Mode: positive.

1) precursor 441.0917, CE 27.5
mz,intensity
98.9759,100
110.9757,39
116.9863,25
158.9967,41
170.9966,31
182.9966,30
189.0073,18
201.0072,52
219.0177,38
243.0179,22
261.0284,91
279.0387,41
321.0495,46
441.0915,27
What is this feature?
Reads as metal adduct ion. Confidence 0.61.

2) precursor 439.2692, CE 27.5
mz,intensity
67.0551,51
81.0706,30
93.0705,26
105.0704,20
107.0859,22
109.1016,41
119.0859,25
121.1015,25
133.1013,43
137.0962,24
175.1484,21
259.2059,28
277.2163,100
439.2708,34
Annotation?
Best ion formula, uncertain: C24H39O7+. Confidence 0.78.
Fragment ions: m/z 439.2708 precursor; m/z 277.2163 C18H29O2+ (loss of C6H10O5); m/z 259.2059 C18H27O+ (loss of C6H12O6); m/z 175.1484 C13H19+; m/z 137.0962 C9H13O+; m/z 133.1013 C10H13+; m/z 121.1015 C9H13+; m/z 119.0859 C9H11+; m/z 109.1016 C8H13+; m/z 107.0859 C8H11+; m/z 105.0704 C8H9+; m/z 93.0705 C7H9+; m/z 81.0706 C6H9+; m/z 67.0551 C5H7+

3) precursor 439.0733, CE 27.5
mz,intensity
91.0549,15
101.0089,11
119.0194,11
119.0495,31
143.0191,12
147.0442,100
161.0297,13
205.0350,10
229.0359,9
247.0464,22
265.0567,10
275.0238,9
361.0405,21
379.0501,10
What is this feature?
Best ion formula, uncertain: C19H20ClN2O6S+. Confidence 0.51.
Fragment ions: m/z 361.0405 C17H14ClN2O3S+ (loss of C2H6O3); m/z 265.0567 C13H14ClN2S+ (loss of C6H6O6); m/z 247.0464 C16H9NS+•; m/z 161.0297 C9H7NS+•; m/z 147.0442 C9H7O2+; m/z 119.0495 C8H7O+; m/z 91.0549 C7H7+

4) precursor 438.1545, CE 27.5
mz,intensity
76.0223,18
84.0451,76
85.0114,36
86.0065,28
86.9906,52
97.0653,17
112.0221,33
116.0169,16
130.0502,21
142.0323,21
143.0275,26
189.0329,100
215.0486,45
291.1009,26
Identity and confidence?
C16H28N3O9S+; most likely C16H27N3O9S as [M+H]+. No structure assigned. Confidence 0.77.
Fragment ions: m/z 291.1009 C11H19N2O5S+ (loss of C5H9NO4); m/z 143.0275 C5H7N2OS+; m/z 142.0323 C6H8NOS+; m/z 130.0502 C5H8NO3+; m/z 116.0169 C4H6NOS+; m/z 112.0221 C5H6NS+; m/z 97.0653 C6H9O+; m/z 86.9906 C3H3OS+; m/z 86.0065 C3H4NS+; m/z 85.0114 C4H5S+; m/z 84.0451 C4H6NO+; m/z 76.0223 C2H6NS+

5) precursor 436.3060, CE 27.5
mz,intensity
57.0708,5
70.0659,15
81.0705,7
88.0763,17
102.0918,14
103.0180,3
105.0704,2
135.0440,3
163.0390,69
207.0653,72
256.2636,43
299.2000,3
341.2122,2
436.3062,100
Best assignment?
C25H42NO5+; most likely C25H41NO5 as [M+H]+. No structure assigned. Confidence 0.79.
Ranked candidates for C25H41NO5 [M+H]+: CCCCCCCCCCCCN(CCO)CCOC(=O)c1ccc(C(=O)OC)cc1 (in silico), p=0.16; something else, p=0.84
Fragment ions: m/z 436.3062 precursor; m/z 256.2636 C16H34NO+ (loss of C9H8O4); m/z 207.0653 C11H11O4+; m/z 163.0390 C9H7O3+; m/z 135.0440 C8H7O2+; m/z 102.0918 C5H12NO+; m/z 88.0763 C4H10NO+; m/z 81.0705 C6H9+; m/z 70.0659 C4H8N+; m/z 57.0708 C4H9+

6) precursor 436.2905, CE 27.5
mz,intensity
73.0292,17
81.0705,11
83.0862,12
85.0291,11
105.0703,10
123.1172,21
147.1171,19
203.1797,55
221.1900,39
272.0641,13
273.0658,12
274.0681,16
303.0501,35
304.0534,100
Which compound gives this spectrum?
Fragments with one fitting formula: 147.1171 C11H15+, 123.1172 C9H15+, 105.0703 C8H9+, 83.0862 C6H11+, 81.0705 C6H9+.

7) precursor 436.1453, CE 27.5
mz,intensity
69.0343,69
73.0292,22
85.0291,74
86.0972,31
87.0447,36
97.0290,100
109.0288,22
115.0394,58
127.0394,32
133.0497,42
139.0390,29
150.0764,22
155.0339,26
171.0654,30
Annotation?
Fragments with one fitting formula: 171.0654 C8H11O4+, 150.0764 C5H12NO4+, 139.0390 C7H7O3+, 133.0497 C5H9O4+, 127.0394 C6H7O3+, 115.0394 C5H7O3+, 109.0288 C6H5O2+, 97.0290 C5H5O2+, 87.0447 C4H7O2+.

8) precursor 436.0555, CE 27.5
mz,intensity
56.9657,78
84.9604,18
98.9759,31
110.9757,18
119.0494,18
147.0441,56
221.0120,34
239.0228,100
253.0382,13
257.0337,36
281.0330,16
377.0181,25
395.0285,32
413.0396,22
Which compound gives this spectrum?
Reads as metal adduct ion. Confidence 0.68.

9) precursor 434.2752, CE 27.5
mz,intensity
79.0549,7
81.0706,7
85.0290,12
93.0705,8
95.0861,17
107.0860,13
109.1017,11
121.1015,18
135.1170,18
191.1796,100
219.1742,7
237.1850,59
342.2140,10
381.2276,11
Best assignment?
Best ion formula, uncertain: C21H40NO8+. Confidence 0.82.
Ranked candidates for C21H36O8 [M+NH4]+: CC1C(=O)CC(O)C2(C)CCC(C(C)(C)OC3OC(CO)C(O)C(O)C3O)CC12, p=0.05; CC1C(=O)CCC2(O)CCC(C(C)(C)OC3OC(CO)C(O)C(O)C3O)CC12C, p=0.05; something else, p=0.90
Fragment ions: m/z 381.2276 C21H33O6+ (loss of 2 H2O + NH3); m/z 342.2140 C14H32NO8+ (loss of C7H8); m/z 237.1850 C15H25O2+ (loss of C6H15NO6); m/z 219.1742 C15H23O+; m/z 191.1796 C14H23+; m/z 135.1170 C10H15+; m/z 121.1015 C9H13+; m/z 109.1017 C8H13+; m/z 107.0860 C8H11+; m/z 95.0861 C7H11+; m/z 93.0705 C7H9+; m/z 85.0290 C4H5O2+; m/z 81.0706 C6H9+; m/z 79.0549 C6H7+

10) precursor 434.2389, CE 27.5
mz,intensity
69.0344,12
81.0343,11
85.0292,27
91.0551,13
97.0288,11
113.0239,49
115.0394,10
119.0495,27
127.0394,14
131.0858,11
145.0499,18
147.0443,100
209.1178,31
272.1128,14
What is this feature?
Fragments with one fitting formula: 145.0499 C6H9O4+, 131.0858 C10H11+, 127.0394 C6H7O3+, 115.0394 C5H7O3+, 113.0239 C5H5O3+, 97.0288 C5H5O2+.

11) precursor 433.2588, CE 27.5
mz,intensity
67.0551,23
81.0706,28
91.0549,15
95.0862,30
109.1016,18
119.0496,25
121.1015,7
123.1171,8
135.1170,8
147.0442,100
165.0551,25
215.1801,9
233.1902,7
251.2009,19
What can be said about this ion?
C25H37O6+; most likely C25H36O6 as [M+H]+. No structure assigned. Confidence 0.84.
Fragment ions: m/z 251.2009 C16H27O2+ (loss of C9H10O4); m/z 233.1902 C16H25O+; m/z 215.1801 C16H23+; m/z 165.0551 C9H9O3+; m/z 147.0442 C9H7O2+; m/z 135.1170 C10H15+; m/z 123.1171 C9H15+; m/z 121.1015 C9H13+; m/z 119.0496 C8H7O+; m/z 109.1016 C8H13+; m/z 95.0862 C7H11+; m/z 91.0549 C7H7+; m/z 81.0706 C6H9+; m/z 67.0551 C5H7+

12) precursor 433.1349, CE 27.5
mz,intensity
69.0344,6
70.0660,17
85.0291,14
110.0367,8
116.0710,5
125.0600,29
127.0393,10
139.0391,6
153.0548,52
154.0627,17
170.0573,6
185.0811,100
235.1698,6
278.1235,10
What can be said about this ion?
Fragments with one fitting formula: 153.0548 C8H9O3+, 139.0391 C7H7O3+, 127.0393 C6H7O3+, 125.0600 C7H9O2+, 116.0710 C5H10NO2+.

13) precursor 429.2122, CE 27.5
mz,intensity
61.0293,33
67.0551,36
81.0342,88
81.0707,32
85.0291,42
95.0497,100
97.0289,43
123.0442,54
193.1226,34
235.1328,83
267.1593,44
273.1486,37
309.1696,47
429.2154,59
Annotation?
Losses from the precursor: C6H10O5 to 267.1593. Fragments with one fitting formula: 123.0442 C7H7O2+, 97.0289 C5H5O2+, 95.0497 C6H7O+, 85.0291 C4H5O2+.

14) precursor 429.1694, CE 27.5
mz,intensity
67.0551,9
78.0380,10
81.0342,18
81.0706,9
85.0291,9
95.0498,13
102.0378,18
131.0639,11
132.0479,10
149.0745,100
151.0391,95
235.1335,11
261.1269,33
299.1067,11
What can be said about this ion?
C19H29N2O7S+; most likely C19H28N2O7S as [M+H]+. No structure assigned. Confidence 0.77.
Fragment ions: m/z 299.1067 C13H19N2O4S+ (loss of C6H10O3); m/z 261.1269 C11H21N2O3S+ (loss of C8H8O4); m/z 235.1335 C14H19O3+ (loss of C5H10N2O4S); m/z 151.0391 C8H7O3+; m/z 149.0745 C5H13N2OS+; m/z 132.0479 C5H10NOS+; m/z 131.0639 C5H11N2S+; m/z 102.0378 C4H8NS+; m/z 95.0498 C6H7O+; m/z 85.0291 C4H5O2+; m/z 81.0706 C6H9+; m/z 81.0342 C5H5O+; m/z 78.0380 C2H8NS+; m/z 67.0551 C5H7+

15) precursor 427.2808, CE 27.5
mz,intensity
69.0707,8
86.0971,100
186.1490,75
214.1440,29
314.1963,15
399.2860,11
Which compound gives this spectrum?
C22H39N2O6+; most likely C22H38N2O6 as [M+H]+. No structure assigned. Confidence 0.84.
Ranked candidates for C22H38N2O6 [M+H]+: Angolide, CCC(C)C1N=C(O)C(C(C)C)OC(=O)C(C(C)CC)N=C(O)C(C(C)C)OC1=O, p=0.43; CC(C)C1OC(=O)C(C(C)C)N(C)C(=O)C(C(C)C)OC(=O)C(C(C)C)N(C)C1=O, p=0.16; something else, p=0.41
Fragment ions: m/z 399.2860 C21H39N2O5+ (loss of CO); m/z 314.1963 C16H28NO5+ (loss of C6H11NO); m/z 214.1440 C11H20NO3+; m/z 186.1490 C10H20NO2+; m/z 86.0971 C5H12N+; m/z 69.0707 C5H9+

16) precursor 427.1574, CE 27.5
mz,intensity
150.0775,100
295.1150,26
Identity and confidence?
Tentatively CC(O)C(NC(=O)N(C)c1ncnc2c1ncn2C1OC(CO)C(O)C1O)C(=O)O (C16H22N6O8, [M+H]+). Confidence 0.51.
Ranked candidates for C16H22N6O8 [M+H]+: CC(O)C(NC(=O)N(C)c1ncnc2c1ncn2C1OC(CO)C(O)C1O)C(=O)O, p=0.51; something else, p=0.49
Fragment ions: m/z 295.1150 C11H15N6O4+ (loss of C5H8O4); m/z 150.0775 C6H8N5+

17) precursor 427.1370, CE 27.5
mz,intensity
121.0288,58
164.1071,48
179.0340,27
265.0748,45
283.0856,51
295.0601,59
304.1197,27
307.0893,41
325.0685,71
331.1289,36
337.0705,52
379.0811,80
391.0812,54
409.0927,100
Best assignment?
Fragments with one fitting formula: 164.1071 C10H14NO+.

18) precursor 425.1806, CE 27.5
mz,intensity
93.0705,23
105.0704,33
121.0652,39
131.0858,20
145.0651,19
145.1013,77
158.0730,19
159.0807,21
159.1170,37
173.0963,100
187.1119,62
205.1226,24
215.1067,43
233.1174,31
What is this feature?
C21H29O9+; most likely C21H28O9 as [M+H]+. No structure assigned. Confidence 0.89.
Fragment ions: m/z 233.1174 C14H17O3+ (loss of C7H12O6); m/z 215.1067 C14H15O2+; m/z 205.1226 C13H17O2+; m/z 187.1119 C13H15O+; m/z 173.0963 C12H13O+; m/z 159.1170 C12H15+; m/z 159.0807 C11H11O+; m/z 158.0730 C11H10O+•; m/z 145.1013 C11H13+; m/z 145.0651 C10H9O+; m/z 131.0858 C10H11+; m/z 121.0652 C8H9O+; m/z 105.0704 C8H9+; m/z 93.0705 C7H9+

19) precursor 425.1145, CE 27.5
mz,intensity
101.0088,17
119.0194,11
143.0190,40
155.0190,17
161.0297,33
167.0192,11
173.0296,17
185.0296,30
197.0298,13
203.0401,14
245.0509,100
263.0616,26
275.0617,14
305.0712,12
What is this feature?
Losses from the precursor: C6H10O5 to 263.0616, C6H12O6 to 245.0509, C12H20O10 to 101.0088. Tentative formulas, best first: C20H22N2NaO5S+, score 0.13.

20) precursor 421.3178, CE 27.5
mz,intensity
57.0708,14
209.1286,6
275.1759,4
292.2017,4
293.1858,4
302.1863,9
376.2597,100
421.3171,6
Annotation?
Best ion formula, uncertain: C23H41N4O3+. Confidence 0.67.
Fragment ions: m/z 421.3171 precursor; m/z 376.2597 C21H34N3O3+ (loss of C2H7N); m/z 293.1858 C16H25N2O3+ (loss of C7H16N2); m/z 292.2017 C16H26N3O2+ (loss of C7H15NO); m/z 275.1759 C16H23N2O2+ (loss of C7H18N2O); m/z 209.1286 C11H17N2O2+; m/z 57.0708 C4H9+

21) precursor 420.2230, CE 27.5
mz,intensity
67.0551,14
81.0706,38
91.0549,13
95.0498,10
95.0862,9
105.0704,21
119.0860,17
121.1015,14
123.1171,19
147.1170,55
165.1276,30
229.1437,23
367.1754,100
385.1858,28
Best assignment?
Best ion formula, uncertain: C19H34NO9+. Confidence 0.81.
Fragment ions: m/z 385.1858 C19H29O8+ (loss of H2O + NH3); m/z 367.1754 C19H27O7+ (loss of 2 H2O + NH3); m/z 229.1437 C12H21O4+ (loss of C7H13NO5); m/z 165.1276 C11H17O+; m/z 147.1170 C11H15+; m/z 123.1171 C9H15+; m/z 121.1015 C9H13+; m/z 119.0860 C9H11+; m/z 105.0704 C8H9+; m/z 95.0862 C7H11+; m/z 95.0498 C6H7O+; m/z 91.0549 C7H7+; m/z 81.0706 C6H9+; m/z 67.0551 C5H7+

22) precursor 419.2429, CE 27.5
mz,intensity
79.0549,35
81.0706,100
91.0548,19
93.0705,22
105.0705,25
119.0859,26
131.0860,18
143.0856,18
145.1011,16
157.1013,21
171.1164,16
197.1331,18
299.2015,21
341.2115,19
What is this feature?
Fragments with one fitting formula: 157.1013 C12H13+, 145.1011 C11H13+, 143.0856 C11H11+, 131.0860 C10H11+, 119.0859 C9H11+, 105.0705 C8H9+, 93.0705 C7H9+, 91.0548 C7H7+, 79.0549 C6H7+. Often a marker: 91.0548 (benzyl or tropylium); isomers are possible.

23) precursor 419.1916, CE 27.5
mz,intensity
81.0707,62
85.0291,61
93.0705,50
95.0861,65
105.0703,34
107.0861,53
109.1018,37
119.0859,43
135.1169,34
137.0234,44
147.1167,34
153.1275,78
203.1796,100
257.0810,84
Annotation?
Best ion formula, uncertain: C19H31O10+. Confidence 0.63.
Fragment ions: m/z 203.1796 C15H23+; m/z 153.1275 C10H17O+; m/z 147.1167 C11H15+; m/z 137.0234 C7H5O3+; m/z 135.1169 C10H15+; m/z 119.0859 C9H11+; m/z 109.1018 C8H13+; m/z 107.0861 C8H11+; m/z 105.0703 C8H9+; m/z 95.0861 C7H11+; m/z 93.0705 C7H9+; m/z 85.0291 C4H5O2+; m/z 81.0707 C6H9+

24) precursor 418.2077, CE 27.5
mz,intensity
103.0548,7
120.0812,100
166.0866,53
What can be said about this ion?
Tentative formulas, best first: C19H32NO9+, score 0.85. The first would be C19H28O9 as [M+NH4]+. Under C19H32NO9+: assigned ions: 166.0866 C9H12NO2+, 103.0548 C8H7+.

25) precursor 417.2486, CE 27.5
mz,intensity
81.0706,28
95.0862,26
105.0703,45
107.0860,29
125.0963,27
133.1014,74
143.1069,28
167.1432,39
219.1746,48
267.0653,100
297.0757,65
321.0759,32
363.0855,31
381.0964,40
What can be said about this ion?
Fragments with one fitting formula: 167.1432 C11H19O+, 143.1069 C8H15O2+, 133.1014 C10H13+, 125.0963 C8H13O+, 107.0860 C8H11+, 105.0703 C8H9+, 95.0862 C7H11+.

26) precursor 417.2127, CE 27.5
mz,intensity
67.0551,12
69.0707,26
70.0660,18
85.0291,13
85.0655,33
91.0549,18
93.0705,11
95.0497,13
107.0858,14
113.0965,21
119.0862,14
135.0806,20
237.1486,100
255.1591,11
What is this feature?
Losses from the precursor: C6H10O5 to 255.1591, C6H12O6 to 237.1486. Fragments with one fitting formula: 135.0806 C9H11O+, 119.0862 C9H11+, 113.0965 C7H13O+, 107.0858 C8H11+, 95.0497 C6H7O+, 93.0705 C7H9+, 91.0549 C7H7+, 85.0291 C4H5O2+. Often a marker: 91.0549 (benzyl or tropylium); isomers are possible.

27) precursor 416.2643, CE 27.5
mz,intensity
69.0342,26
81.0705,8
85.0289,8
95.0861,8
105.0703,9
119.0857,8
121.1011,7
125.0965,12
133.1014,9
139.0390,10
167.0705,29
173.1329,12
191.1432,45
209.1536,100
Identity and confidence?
Best ion formula, uncertain: C21H38NO7+. Confidence 0.58.
Fragment ions: m/z 209.1536 C13H21O2+; m/z 191.1432 C13H19O+; m/z 173.1329 C13H17+; m/z 167.0705 C9H11O3+; m/z 139.0390 C7H7O3+; m/z 133.1014 C10H13+; m/z 125.0965 C8H13O+; m/z 121.1011 C9H13+; m/z 119.0857 C9H11+; m/z 105.0703 C8H9+; m/z 95.0861 C7H11+; m/z 85.0289 C4H5O2+; m/z 81.0705 C6H9+; m/z 69.0342 C4H5O+

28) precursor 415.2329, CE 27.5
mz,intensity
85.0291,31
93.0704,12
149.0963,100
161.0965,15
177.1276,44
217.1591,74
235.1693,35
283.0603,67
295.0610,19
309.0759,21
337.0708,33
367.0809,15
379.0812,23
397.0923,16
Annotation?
Best ion formula, uncertain: C21H35O8+. Confidence 0.90.
Fragment ions: m/z 235.1693 C15H23O2+ (loss of C6H12O6); m/z 217.1591 C15H21O+ (loss of C6H14O7); m/z 177.1276 C12H17O+; m/z 161.0965 C11H13O+; m/z 149.0963 C10H13O+; m/z 93.0704 C7H9+; m/z 85.0291 C4H5O2+

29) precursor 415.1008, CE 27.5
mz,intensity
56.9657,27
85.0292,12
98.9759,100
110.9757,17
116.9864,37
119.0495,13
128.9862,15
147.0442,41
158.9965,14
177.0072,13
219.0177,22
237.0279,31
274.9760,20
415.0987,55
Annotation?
Probably not a sample metabolite as such: calcium adduct ion, CaC12H25NO12+. Confidence 0.56.

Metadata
Species named by the depositors: Biancaea decapetala
Acquired on: Q Exactive
Title: Reference metabolome of Biancaea decapetala, several tissues, redundant spectra removed
